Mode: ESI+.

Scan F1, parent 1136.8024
264.2685  40 C18H34N+
602.6227  5
614.6230  24
632.6334  100 C42H82NO2+
633.6371  7
794.6857  9 C48H92NO7+
956.7391  11 C54H102NO12+
1118.7922  20 C60H112NO17+ (H2O lost)
Which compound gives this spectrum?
C60H114NO18+; most likely C60H113NO18 as [M+H]+. No structure assigned. Estimated probability 0.97. Observed at 487 s. Collision energy 23.
Possible structures for C60H113NO18 [M+H]+ (probability): CCCCCCCCCCCCCC=CC(O)C(COC1OC(CO)C(OC2OC(CO)C(OC3OC(CO)C(O)C(O)C3O)C(O)C2O)C(O)C1O)NC(=O)CCCCCCCCCCCCCCCCCCCCCCC (22%); CCCCCCCCCCCCCC=CC(O)C(COC1OC(CO)C(O)C(OC2OC(CO)C(O)C(O)C2O)C1OC1OC(CO)C(O)C(O)C1O)NC(=O)CCCCCCCCCCCCCCCCCCCCCCC (11%); CCCCCCCCCCCCCC=CC(O)C(COC1OC(COC2OC(CO)C(OC3OC(CO)C(O)C(O)C3O)C(O)C2O)C(O)C(O)C1O)NC(=O)CCCCCCCCCCCCCCCCCCCCCCC (9%); iGb3Cer d18:1/24:0, CCCCCCCCCCCCCC=CC(O)C(COC1OC(CO)C(OC2OC(CO)C(O)C(OC3OC(CO)C(O)C(O)C3O)C2O)C(O)C1O)NC(=O)CCCCCCCCCCCCCCCCCCCCCCC (8%); other (50%)

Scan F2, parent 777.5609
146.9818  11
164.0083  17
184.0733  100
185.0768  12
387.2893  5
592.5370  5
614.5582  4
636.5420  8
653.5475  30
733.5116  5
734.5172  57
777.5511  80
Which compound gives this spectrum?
Ion formula probably C45H79NO7P+. The selected precursor is its M+1 isotope peak. Observed at 488 s. Collision energy 23.

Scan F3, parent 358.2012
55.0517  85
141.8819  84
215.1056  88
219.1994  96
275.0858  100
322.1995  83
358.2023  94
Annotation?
The ion is C21H28NO4+. A better scan would help confirm this. Observed at 488 s. Collision energy 23.

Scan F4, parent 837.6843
146.9817  10
184.0732  100 C5H15NO4P+
632.5687  5
652.5374  5
653.5474  7
654.5505  31
777.5388  4
778.5429  54
Identity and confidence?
Likely the lipid SM 44:4;O2 (C49H93N2O6P, [M+H]+). Estimated probability 0.79. The spectrum may be mixed. Observed at 489 s. Collision energy 23.

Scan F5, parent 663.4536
495.2656  22 C30H40O4P+
551.3279  79 C34H48O4P+
607.3904  100 C38H56O4P+ (C4H8 lost)
663.4528  37 C42H64O4P+ precursor
Annotation?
[M+H]+ of C42H63O4P, probably Tris(2,4-di-tert-butylphenyl)phosphate, CC(C)(C)c1ccc(OP(=O)(Oc2ccc(C(C)(C)C)cc2C(C)(C)C)Oc2ccc(C(C)(C)C)cc2C(C)(C)C)c(C(C)(C)C)c1. Estimated probability 0.78. Observed at 489 s. Collision energy 23.
Possible structures for C42H63O4P [M+H]+ (probability): Tris(2,4-di-tert-butylphenyl)phosphate, CC(C)(C)c1ccc(OP(=O)(Oc2ccc(C(C)(C)C)cc2C(C)(C)C)Oc2ccc(C(C)(C)C)cc2C(C)(C)C)c(C(C)(C)C)c1 (78%); other (22%)

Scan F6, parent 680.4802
184.0739  54 C5H15NO4P+
442.5340  34
499.2285  35
607.3898  100 C38H56O4P+ (C4H11N lost)
663.4534  79 C42H64O4P+ (NH3 lost)
675.9933  39
What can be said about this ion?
Ion formula probably C42H67NO4P+. Estimated probability 0.74. Observed at 490 s. Collision energy 23.

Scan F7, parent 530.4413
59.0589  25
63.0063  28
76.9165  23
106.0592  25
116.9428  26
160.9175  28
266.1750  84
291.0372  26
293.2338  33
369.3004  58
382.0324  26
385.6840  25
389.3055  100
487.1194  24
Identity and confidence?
The ion is C30H60NO6+. A better scan would help confirm this. Much of the strong signal is not assigned to this ion. Observed at 490 s. Collision energy 23.

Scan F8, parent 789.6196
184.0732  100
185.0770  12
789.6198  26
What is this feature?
Likely the lipid PC 36:1 (C44H86NO8P, [M+H]+). The selected precursor is its M+1 isotope peak. Estimated probability 0.88. Observed at 491 s. Collision energy 23.

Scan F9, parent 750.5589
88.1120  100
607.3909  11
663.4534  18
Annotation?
Ranked ion formulas (unconfirmed): C47H77NO4P+ 0.13. Observed at 491 s. Collision energy 23.

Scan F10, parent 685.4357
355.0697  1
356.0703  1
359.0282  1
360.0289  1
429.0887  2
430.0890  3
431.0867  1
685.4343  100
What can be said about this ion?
Likely siloxane background ion. Estimated probability 0.95. Observed at 491 s. Collision energy 23.

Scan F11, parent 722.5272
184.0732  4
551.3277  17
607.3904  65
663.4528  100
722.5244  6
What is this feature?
Losses from the precursor: C3H9N to 663.4528. Ranked ion formulas (unconfirmed): C45H73NO4P+ 0.31. Observed at 491 s. Collision energy 23.

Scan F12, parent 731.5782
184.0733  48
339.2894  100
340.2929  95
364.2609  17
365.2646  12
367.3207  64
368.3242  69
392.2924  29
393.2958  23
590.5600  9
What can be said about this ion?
The ion is C41H81NO7P+. Class: Glycerophospholipids. The selected precursor is its M+1 isotope peak. Estimated probability 0.98. Observed at 491 s. Collision energy 23.

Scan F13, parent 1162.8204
264.2684  42 C18H34N+
628.6390  5
632.6338  5
640.6385  25
658.6492  100 C44H84NO2+
659.6522  6
820.7014  7 C50H94NO7+
982.7547  11 C56H104NO12+
1144.8062  22 C62H114NO17+ (H2O lost)
Which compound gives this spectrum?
[M+H]+ of C62H115NO18; a weak lead is CCCCCC=CCCC=CC(O)C(COC1OC(CO)C(OC2OC(CO)C(OC3OC(CO)C(O)C(O)C3O)C(O)C2O)C(O)C1O)NC(=O)CCCCCCCCCCCCCCCCCCCCCCCCCCCCC or something close to it. Estimated probability 0.53. Observed at 492 s. Collision energy 23.
Possible structures for C62H115NO18 [M+H]+ (probability): CCCCCCCCC=CCCCCCCCCCCCCCCCC(=O)NC(COC1OC(CO)C(OC2OC(CO)C(OC3OC(CO)C(O)C(O)C3O)C(O)C2O)C(O)C1O)C(O)C=CCCCCCCCCCCCCC (16%); iGb3Cer d18:1/26:1, CCCCCCCCC=CCCCCCCCCCCCCCCCC(=O)NC(COC1OC(CO)C(OC2OC(CO)C(O)C(OC3OC(CO)C(O)C(O)C3O)C2O)C(O)C1O)C(O)C=CCCCCCCCCCCCCC (3%); CCCCCC=CCCC=CC(O)C(COC1OC(CO)C(OC2OC(CO)C(OC3OC(CO)C(O)C(O)C3O)C(O)C2O)C(O)C1O)NC(=O)CCCCCCCCCCCCCCCCCCCCCCCCCCCCC (3%); other (78%)

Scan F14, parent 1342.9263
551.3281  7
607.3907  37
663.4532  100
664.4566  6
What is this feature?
Ion formula probably C84H130NO8P2+. Another ion of the same compound would help confirm this. Much of the strong signal is not assigned to this ion. Observed at 492 s. Collision energy 23.

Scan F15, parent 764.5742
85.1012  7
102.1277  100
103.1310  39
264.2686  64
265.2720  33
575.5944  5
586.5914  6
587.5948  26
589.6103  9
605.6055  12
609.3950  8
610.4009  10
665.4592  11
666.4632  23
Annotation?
No annotation. Observed at 492 s. Collision energy 23.

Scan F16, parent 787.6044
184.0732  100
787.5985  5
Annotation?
The ion is C44H85NO8P+. The selected precursor is its M+1 isotope peak. Estimated probability 0.98. The spectrum may be mixed. Observed at 493 s. Collision energy 23.

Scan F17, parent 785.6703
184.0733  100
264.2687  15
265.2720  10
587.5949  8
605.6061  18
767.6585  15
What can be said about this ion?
Losses from the precursor: H2O to 767.6585, C6H12O6 to 605.6061. Observed at 494 s. Collision energy 23.

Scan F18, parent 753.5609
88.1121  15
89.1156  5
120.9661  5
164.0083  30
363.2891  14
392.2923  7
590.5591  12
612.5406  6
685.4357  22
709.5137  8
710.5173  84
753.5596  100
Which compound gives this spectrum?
Ion formula probably C41H80NNaO7P+. The selected precursor is its M+1 isotope peak. Observed at 494 s. Collision energy 23.

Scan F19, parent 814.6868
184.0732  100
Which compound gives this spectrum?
Likely the lipid SM 42:2;O2 (C47H93N2O6P, [M+H]+). The selected precursor is its M+1 isotope peak. Estimated probability 0.84. The spectrum may be mixed. Observed at 494 s. Collision energy 23.

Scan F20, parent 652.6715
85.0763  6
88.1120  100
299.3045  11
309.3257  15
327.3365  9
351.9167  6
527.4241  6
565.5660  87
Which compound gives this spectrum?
Ranked ion formulas (unconfirmed): C41H86N3O2+ 0.55. If C41H86N3O2+: assigned ions: 565.5660 C36H73N2O2+, 327.3365 C20H43N2O+, 309.3257 C20H41N2+, 88.1120 C5H14N+, 85.0763 C4H9N2+. Observed at 496 s. Collision energy 23.

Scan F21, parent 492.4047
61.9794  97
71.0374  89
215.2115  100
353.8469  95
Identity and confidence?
Ion formula probably C30H54NO4+. A better scan would help confirm this. Much of the strong signal is not assigned to this ion. Observed at 496 s. Collision energy 23.

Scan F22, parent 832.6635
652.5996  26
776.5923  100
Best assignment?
The ion is C48H91NNaO8+. Another ion of the same compound would help confirm this. Much of the strong signal is not assigned to this ion. Observed at 496 s. Collision energy 23.

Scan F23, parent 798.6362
184.0733  38 C5H15NO4P+
657.5810  100 C43H77O4+
658.5847  8
798.6363  8 C46H89NO7P+ precursor
Best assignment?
Ion formula probably C46H89NO7P+. Estimated probability 0.70. The spectrum may be mixed. Observed at 496 s. Collision energy 23.

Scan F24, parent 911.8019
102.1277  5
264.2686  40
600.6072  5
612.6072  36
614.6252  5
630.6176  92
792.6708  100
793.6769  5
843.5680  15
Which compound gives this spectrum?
Ion formula probably C54H107N2O8+. Observed at 496 s. Collision energy 23.

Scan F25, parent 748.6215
184.0733  100 C5H15NO4P+
607.5648  4 C39H75O4+
748.6227  23 C42H87NO7P+ precursor
Annotation?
C42H87NO7P+; most likely C42H86NO7P as [M+H]+. No structure assigned. Estimated probability 0.89. Observed at 497 s. Collision energy 23.

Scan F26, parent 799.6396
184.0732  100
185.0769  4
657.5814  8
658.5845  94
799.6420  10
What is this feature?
Lipid PC O-38:3 (C46H88NO7P, [M+H]+); chains and positions are not fixed. The selected precursor is its M+1 isotope peak. Estimated probability 0.93. The spectrum may be mixed. Observed at 497 s. Collision energy 23.

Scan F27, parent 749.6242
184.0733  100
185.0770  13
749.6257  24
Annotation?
Likely the lipid PC O-34:0 (C42H86NO7P, [M+H]+). The selected precursor is its M+1 isotope peak. Estimated probability 0.83. Observed at 498 s. Collision energy 23.

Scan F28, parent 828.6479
184.0732  100 C5H15NO4P+
828.6481  24 C47H91NO8P+ precursor
Annotation?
C47H91NO8P+; most likely C47H90NO8P as [M+H]+. No structure assigned. Estimated probability 0.83. Observed at 498 s. Collision energy 23.

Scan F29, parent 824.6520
184.0732  100 C5H15NO4P+
683.5967  54 C45H79O4+
765.5291  5
824.6471  21 C48H91NO7P+ precursor
Identity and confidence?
C48H91NO7P+; most likely C48H90NO7P as [M+H]+. No structure assigned. Estimated probability 0.86. The spectrum may be mixed. Observed at 501 s. Collision energy 23.

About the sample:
Organism: Homo sapiens
Acquired on: Thermo Orbitrap Exploris 240
Material: cultured fibroblast cells
Time: 72 hours post infection
Treatment: HCMV infection (TB40/E-GFP)
Strain: HFF-hTERT fibroblasts
Run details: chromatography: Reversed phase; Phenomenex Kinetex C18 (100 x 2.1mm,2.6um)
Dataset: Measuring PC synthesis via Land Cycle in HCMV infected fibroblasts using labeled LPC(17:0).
